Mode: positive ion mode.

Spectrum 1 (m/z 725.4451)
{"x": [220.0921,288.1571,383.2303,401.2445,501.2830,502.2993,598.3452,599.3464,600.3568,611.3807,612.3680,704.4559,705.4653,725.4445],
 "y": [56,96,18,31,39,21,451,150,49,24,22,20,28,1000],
 "assignment": ["C7H14N3O5+","","","","","","","","C34H50NO8+","","","","","precursor"]}
ID: Tentatively C#CCCCC1OC(=O)C(C(C)CC)N(C)C(=O)C2CCCN2C(=O)C(C(C)C)OC(=O)C(C(C)CC)N(C)C(=O)C(C(C)C)NC(=O)C1C or a related isomer (C38H62N4O8, [M+Na]+). Estimated probability 0.52. Retention 6.3 min.
Candidates for C38H62N4O8 [M+Na]+, with the chance of each: C#CCCCC1OC(=O)C(C(C)CC)N(C)C(=O)C2CCCN2C(=O)C(C(C)C)OC(=O)C(C(C)CC)N(C)C(=O)C(C(C)C)NC(=O)C1C (0.23) | none of these (0.77)

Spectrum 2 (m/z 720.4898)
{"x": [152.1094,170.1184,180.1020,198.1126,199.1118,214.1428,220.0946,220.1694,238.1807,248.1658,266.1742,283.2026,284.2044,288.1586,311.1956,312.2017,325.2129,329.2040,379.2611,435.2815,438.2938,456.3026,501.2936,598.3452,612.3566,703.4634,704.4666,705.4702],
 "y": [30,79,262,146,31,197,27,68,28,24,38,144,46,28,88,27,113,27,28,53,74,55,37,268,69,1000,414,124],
 "assignment": ["","C9H16NO2+","C10H14NO2+","C10H16NO3+","","C11H20NO3+","","C14H22NO+","","","","C15H27N2O3+","","","C16H27N2O4+","","C17H29N2O4+","","","C19H39N4O7+","","C18H42N5O8+","","","","C38H63N4O8+","",""]}
ID: Ion C38H66N5O8+, likely [M+NH4]+ of C38H62N4O8; structure open. This scan alone may not settle the call. Estimated probability 0.85. Retention 6.4 min.

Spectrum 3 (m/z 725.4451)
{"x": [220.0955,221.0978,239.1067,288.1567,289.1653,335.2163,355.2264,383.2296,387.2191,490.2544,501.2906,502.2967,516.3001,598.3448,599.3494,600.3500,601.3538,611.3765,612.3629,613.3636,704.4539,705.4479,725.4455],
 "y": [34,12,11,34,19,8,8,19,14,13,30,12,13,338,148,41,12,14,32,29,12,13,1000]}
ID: Tentatively C#CCCCC1OC(=O)C(C(C)CC)N(C)C(=O)C2CCCN2C(=O)C(C(C)C)OC(=O)C(C(C)CC)N(C)C(=O)C(C(C)C)NC(=O)C1C or a related isomer (C38H62N4O8, [M+Na]+). Class: Peptidomimetics. Estimated probability 0.52. Retention 6.4 min.
Candidates for C38H62N4O8 [M+Na]+, with the chance of each: C#CCCCC1OC(=O)C(C(C)CC)N(C)C(=O)C2CCCN2C(=O)C(C(C)C)OC(=O)C(C(C)CC)N(C)C(=O)C(C(C)C)NC(=O)C1C (0.23) | none of these (0.77)

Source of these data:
Species: Cyanobacteria
MS platform: maXis
Dataset: Cyanobacteria Plate 32 33 34
Tags: cyanobacterial extracts
Repository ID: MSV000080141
